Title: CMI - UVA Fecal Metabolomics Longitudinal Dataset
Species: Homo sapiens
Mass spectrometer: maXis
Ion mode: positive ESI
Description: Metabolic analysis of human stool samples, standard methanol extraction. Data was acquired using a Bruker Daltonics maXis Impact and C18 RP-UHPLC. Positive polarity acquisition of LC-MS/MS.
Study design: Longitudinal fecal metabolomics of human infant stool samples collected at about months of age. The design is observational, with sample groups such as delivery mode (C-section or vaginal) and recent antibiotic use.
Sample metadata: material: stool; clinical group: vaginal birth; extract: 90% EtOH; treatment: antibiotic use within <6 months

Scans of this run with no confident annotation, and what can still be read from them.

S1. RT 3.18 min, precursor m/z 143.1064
77.0399 [390]
81.0706 [359]
83.0478 [605]
83.0846 [3589] <C6H11+>
84.9590 [635]
85.0642 [413] <C5H9O+>
95.0170 [428]
97.0774 [306]
97.0999 [6113]
98.1030 [811]
99.0816 [367]
100.9894 [444]
104.1061 [383]
107.0860 [528] <C8H11+>
125.0957 [10000] <C8H13O+>
143.1060 [2341] <C8H15O2+ precursor>
Result: The ion is C8H15O2+. A better scan would help confirm this.
Chance of each structure for C8H14O2 [M+H]+: 3-Hexenyl acetate, CCC=CCCOC(C)=O, p=0.21 | CCCC1CCCC(=O)O1, p=0.12 | Cyclohexyl acetate, CC(=O)OC1CCCCC1, p=0.11 | Cyclohexylacetic acid, O=C(O)CC1CCCCC1, p=0.06 | gamma-Octanolactone, CCCCC1CCC(=O)O1, p=0.05 | not listed, p=0.45

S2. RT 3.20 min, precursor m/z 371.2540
84.0804 [2048] <C5H10N+>
118.0640 [522] <C8H8N+>
120.0831 [1049]
122.0970 [2668] <C8H12N+>
146.0597 [1414] <C9H8NO+>
154.0850 [815] <C8H12NO2+>
156.1018 [565] <C8H14NO2+>
170.0611 [500]
188.0706 [554] <C11H10NO2+>
190.1602 [3789]
191.1608 [951]
192.1751 [6069] <C13H22N+>
193.1783 [1185]
198.1113 [3218] <C10H16NO3+>
203.1246 [489]
209.2001 [500] <C13H25N2+>
216.1221 [4043] <C10H18NO4+>
233.2029 [674]
234.1299 [576]
274.1778 [625]
317.2205 [1418]
335.2336 [6367]
336.2172 [1011] <C19H30NO4+>
353.2436 [10000] <C19H33N2O4+>
354.2479 [1979]
369.2232 [1935]
369.2711 [1108]
371.2538 [5615] <C19H35N2O5+ precursor>
Result: Ion C19H35N2O5+, likely [M+H]+ of C19H34N2O5; structure open.

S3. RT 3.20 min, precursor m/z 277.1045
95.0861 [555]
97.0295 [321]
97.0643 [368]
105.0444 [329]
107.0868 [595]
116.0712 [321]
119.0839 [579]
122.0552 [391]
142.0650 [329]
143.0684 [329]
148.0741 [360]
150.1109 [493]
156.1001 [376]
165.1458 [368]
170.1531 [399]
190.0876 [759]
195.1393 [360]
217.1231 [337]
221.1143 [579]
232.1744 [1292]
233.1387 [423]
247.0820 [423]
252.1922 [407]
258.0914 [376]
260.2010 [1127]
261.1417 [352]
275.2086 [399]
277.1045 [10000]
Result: Best ion formula, uncertain: C13H18NaO5+. Another ion of the same compound would help confirm this.

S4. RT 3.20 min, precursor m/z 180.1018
84.0504 [174]
94.0633 [227]
99.0432 [702] <C5H7O2+>
106.0385 [199]
106.0643 [1103] <C7H8N+>
113.0367 [181]
115.0541 [248] <C9H7+>
117.0700 [316] <C9H9+>
118.0684 [262]
119.0705 [383]
120.0800 [1450] <C8H10N+>
121.0898 [546]
122.0939 [369]
134.0956 [5654] <C9H12N+>
135.0980 [699]
147.0677 [929] <C9H9NO+•>
154.1206 [234]
160.0554 [170]
162.0914 [3472] <C10H12NO+>
163.0957 [174]
180.1023 [10000] <C10H14NO2+ precursor>
Result: Ion C10H14NO2+, likely [M+H]+ of C10H13NO2; structure open.

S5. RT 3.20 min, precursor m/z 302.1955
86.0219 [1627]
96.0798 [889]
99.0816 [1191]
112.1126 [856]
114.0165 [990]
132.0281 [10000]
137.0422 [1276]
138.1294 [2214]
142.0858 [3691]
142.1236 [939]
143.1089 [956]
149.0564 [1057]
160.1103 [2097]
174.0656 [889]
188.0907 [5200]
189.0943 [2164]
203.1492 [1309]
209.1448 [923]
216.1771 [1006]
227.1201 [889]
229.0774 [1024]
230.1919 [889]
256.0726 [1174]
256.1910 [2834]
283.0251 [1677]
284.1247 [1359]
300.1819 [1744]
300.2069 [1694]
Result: The ion is C15H28NO5+. A better scan would help confirm this.

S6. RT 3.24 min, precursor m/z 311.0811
85.0266 [143]
87.0452 [143]
92.0487 [915] <C6H6N+ (*c1ccc(N)cc1)>
105.0336 [239] <C7H5O+>
105.0703 [139] <C8H9+>
107.0859 [168] <C8H11+>
108.0436 [1029] <C6H6NO+>
125.0947 [156]
127.0500 [276] <C5H7N2O2+>
141.0505 [231]
154.0602 [394] <C6H8N3O2+ (*Nc1cc(OC)nc(OC)n1)>
155.0663 [172]
155.1062 [213] <C9H15O2+>
156.0123 [2109]
156.0762 [3384] <C6H10N3O2+ (*Nc1cc(OC)nc(OC)n1)>
157.0794 [307]
165.0927 [190]
173.0556 [401] <C6H9N2O4+>
218.0247 [656] <C9H6N4OS+•>
230.0780 [163]
245.1039 [800]
265.1064 [139]
291.2131 [696]
292.1606 [148]
293.2106 [182]
309.1671 [1731]
309.2238 [557]
311.0818 [10000] <C12H15N4O4S+ precursor>
Result: Likely Sulfadimethoxine, COc1cc(NS(=O)(=O)c2ccc(N)cc2)nc(OC)n1 (C12H14N4O4S, [M+H]+).
Chance of each structure for C12H14N4O4S [M+H]+: Sulfadimethoxine, COc1cc(NS(=O)(=O)c2ccc(N)cc2)nc(OC)n1, p=0.74 | sulphamoprine, COc1cc(OC)nc(NS(=O)(=O)c2ccc(N)cc2)n1, p=0.09 | Sulfadoxine, COc1ncnc(NS(=O)(=O)c2ccc(N)cc2)c1OC, p=0.05 | not listed, p=0.12

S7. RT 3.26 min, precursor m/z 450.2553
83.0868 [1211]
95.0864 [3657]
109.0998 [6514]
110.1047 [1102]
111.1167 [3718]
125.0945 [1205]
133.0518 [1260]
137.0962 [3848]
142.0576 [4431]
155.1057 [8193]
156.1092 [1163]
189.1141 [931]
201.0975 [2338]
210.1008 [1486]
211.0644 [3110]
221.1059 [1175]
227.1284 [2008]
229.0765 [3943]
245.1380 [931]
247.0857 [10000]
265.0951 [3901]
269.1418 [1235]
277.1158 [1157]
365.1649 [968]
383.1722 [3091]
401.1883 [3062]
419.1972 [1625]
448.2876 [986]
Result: By mass alone: 137.0962 C9H13O+, 111.1167 C8H15+. No confident formula. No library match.

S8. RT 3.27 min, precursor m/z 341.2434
81.0693 [1302] <C6H9+>
93.0692 [1584] <C7H9+>
105.0312 [2834]
114.0918 [1065] <C6H12NO+>
121.0662 [854]
122.0951 [2201]
123.0805 [775] <C8H11O+>
126.0903 [1021] <C7H12NO+>
138.1300 [951]
163.0751 [8862] <C10H11O2+>
165.0677 [1232]
168.1008 [2166] <C9H14NO2+>
186.1151 [5239] <C12H14N2+•>
187.1152 [977]
190.1587 [3257] <C13H20N+>
192.1749 [7744] <C13H22N+>
204.1239 [854]
265.1550 [1013]
275.0804 [1294]
305.2264 [3521]
306.2235 [977]
323.1936 [801]
323.2338 [6558]
324.2365 [1267]
339.1629 [828]
339.2263 [889]
339.2637 [1013]
341.2438 [10000] <C18H33N2O4+ precursor>
Result: Best ion formula, uncertain: C18H33N2O4+.

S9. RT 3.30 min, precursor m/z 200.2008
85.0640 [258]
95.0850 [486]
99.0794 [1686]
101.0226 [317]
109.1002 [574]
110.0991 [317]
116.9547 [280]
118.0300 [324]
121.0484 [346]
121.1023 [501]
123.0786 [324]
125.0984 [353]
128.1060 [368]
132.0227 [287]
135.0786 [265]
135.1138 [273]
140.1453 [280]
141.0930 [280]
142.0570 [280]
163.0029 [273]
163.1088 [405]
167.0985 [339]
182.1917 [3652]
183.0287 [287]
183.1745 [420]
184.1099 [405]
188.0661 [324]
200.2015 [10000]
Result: The ion is C12H26NO+.

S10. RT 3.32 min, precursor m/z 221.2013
81.0437 [732] <C4H5N2+>
94.0643 [616] <C6H8N+>
105.0332 [1664]
107.9848 [749]
109.0283 [815]
110.0680 [649]
120.0562 [782]
135.1047 [1048] <C9H13N+•>
136.0747 [616]
137.0964 [765]
145.0602 [732]
147.1165 [832] <C11H15+>
148.1123 [848] <C10H14N+>
150.1263 [1797]
152.1428 [1182] <C10H18N+>
155.0366 [848]
180.0706 [749]
196.0411 [1132]
197.0112 [815]
202.0997 [799]
202.1206 [665]
204.0717 [682]
204.1748 [10000] <C14H22N+>
211.0480 [599]
212.0634 [582]
213.1646 [599]
215.0663 [732]
221.2017 [2927] <C14H25N2+ precursor>
Result: Ion C14H25N2+, likely [M+H]+ of C14H24N2; structure open.

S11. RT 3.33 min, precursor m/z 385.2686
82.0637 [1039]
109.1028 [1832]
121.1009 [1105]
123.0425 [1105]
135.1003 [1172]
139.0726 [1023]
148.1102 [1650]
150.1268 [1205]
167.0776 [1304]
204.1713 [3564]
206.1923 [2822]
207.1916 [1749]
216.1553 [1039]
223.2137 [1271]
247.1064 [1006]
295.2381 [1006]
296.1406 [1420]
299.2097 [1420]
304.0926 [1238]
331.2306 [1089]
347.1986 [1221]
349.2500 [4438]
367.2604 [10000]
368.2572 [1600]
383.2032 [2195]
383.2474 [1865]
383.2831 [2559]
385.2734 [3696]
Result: Best ion formula, uncertain: C20H37N2O5+. A better scan would help confirm this.

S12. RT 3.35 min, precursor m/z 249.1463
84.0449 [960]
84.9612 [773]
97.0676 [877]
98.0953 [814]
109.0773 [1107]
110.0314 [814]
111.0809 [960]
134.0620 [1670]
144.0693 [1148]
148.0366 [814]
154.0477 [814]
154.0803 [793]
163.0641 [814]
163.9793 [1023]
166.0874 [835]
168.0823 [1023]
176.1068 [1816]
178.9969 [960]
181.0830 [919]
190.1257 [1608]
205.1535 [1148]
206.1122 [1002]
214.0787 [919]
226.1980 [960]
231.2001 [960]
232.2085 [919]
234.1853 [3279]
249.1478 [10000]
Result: Neutral losses: C5H8 to 181.0830. No confident formula. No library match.

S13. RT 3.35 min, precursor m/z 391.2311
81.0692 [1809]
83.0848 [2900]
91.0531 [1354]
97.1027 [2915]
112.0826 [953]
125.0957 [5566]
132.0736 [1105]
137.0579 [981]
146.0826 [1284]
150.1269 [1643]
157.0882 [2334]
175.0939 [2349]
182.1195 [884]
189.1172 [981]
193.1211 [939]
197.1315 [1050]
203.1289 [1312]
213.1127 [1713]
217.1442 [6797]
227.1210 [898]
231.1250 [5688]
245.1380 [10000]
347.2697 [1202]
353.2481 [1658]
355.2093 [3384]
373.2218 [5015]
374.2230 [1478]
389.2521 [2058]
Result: Neutral losses: 2 H2O to 355.2093. By mass alone: 125.0957 C8H13O+. No confident formula. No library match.

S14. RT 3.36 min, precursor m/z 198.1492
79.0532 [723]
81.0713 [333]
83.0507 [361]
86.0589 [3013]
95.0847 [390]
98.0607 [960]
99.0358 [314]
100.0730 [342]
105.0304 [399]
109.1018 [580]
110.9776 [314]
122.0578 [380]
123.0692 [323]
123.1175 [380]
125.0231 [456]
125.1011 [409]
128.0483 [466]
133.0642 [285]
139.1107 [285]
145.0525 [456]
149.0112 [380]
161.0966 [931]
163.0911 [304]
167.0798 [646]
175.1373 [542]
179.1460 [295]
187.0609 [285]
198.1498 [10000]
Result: The ion is C11H20NO2+. A better scan would help confirm this.

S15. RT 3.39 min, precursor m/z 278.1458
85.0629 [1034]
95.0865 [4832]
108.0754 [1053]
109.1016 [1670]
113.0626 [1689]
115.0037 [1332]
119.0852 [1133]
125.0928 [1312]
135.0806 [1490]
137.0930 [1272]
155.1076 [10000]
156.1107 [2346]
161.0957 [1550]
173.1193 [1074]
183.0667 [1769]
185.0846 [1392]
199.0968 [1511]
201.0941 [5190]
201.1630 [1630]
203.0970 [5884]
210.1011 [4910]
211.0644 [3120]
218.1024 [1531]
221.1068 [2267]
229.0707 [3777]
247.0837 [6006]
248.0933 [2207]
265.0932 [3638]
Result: By mass alone: 135.0806 C9H11O+, 119.0852 C9H11+. No confident formula. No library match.

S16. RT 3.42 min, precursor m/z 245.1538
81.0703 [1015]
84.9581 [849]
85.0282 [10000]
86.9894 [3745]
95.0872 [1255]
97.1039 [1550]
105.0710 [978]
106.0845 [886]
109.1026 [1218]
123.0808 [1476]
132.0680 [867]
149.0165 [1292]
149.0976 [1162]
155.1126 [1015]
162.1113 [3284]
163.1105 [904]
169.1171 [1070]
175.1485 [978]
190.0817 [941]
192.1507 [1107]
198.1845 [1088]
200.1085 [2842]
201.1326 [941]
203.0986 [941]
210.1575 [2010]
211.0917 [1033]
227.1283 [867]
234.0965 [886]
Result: Best ion formula, uncertain: C16H21O2+.

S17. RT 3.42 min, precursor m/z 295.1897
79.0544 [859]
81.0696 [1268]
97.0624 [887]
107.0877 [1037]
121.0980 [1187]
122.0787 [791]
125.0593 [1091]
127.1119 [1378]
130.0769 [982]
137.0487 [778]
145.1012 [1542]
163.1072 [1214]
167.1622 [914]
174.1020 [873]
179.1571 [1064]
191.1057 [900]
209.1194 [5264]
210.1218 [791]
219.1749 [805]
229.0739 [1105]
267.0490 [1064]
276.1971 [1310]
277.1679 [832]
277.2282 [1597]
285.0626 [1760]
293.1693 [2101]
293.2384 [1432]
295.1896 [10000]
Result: Best ion formula, uncertain: C17H27O4+. A better scan would help confirm this.

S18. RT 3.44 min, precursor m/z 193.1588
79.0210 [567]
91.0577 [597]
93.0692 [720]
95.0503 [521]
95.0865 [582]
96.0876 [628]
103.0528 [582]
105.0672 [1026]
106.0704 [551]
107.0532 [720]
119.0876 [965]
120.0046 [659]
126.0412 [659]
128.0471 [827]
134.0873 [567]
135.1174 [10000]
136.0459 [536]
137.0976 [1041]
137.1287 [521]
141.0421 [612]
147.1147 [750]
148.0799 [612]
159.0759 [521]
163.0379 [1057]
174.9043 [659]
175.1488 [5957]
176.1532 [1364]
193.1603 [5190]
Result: Neutral losses: H2O to 175.1488. No confident formula. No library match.

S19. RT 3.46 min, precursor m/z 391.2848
93.0695 [573] <C7H9+>
95.0847 [734] <C7H11+>
105.0699 [755] <C8H9+>
107.0844 [338]
119.0865 [443]
121.1006 [342]
129.0688 [336]
131.0848 [543] <C10H11+>
133.1009 [1108] <C10H13+>
143.0862 [507] <C11H11+>
145.1012 [667] <C11H13+>
147.1183 [974]
155.0863 [312]
157.1012 [475] <C12H13+>
173.1314 [385]
187.1134 [314]
199.1500 [815]
207.1382 [652] <C13H19O2+>
213.1641 [971] <C16H21+>
215.1812 [357]
261.1821 [402]
319.2431 [1089]
337.2547 [939]
355.2635 [10000] <C24H35O2+>
356.2684 [1627]
371.2589 [464]
373.2746 [1249]
374.2730 [406]
Result: [M+H-H2O]+ of C24H40O5; probably cholic acid, CC(CCC(=O)O)C1CCC2C3C(O)CC4CC(O)CCC4(C)C3CC(O)C12C or a near isomer.
Chance of each structure: cholic acid, CC(CCC(=O)O)C1CCC2C3C(O)CC4CC(O)CCC4(C)C3CC(O)C12C as [M+H-H2O]+, p=0.35 | CC(CCC(=O)O)C1CCC2C3CCC4CC(O)CCC4(C)C34OC4CC12C as [M+H]+, p=0.04 | 3beta-Hydroxy-11-oxo-5beta-cholan-24-oic Acid, CC(CCC(=O)O)C1CCC2C3CCC4CC(O)CCC4(C)C3C(=O)CC12C as [M+H]+, p=0.04 | CC(CCC(=O)O)C1CCC2C3C(O)CC4CC(O)CCC4(C)C3C(O)CC12C as [M+H-H2O]+, p=0.04 | 3alpha,12alpha,15alpha-Trihydroxy-5beta-cholan-24-oic Acid, CC(CCC(=O)O)C1CC(O)C2C3CCC4CC(O)CCC4(C)C3CC(O)C12C as [M+H-H2O]+, p=0.04 | not listed, p=0.49
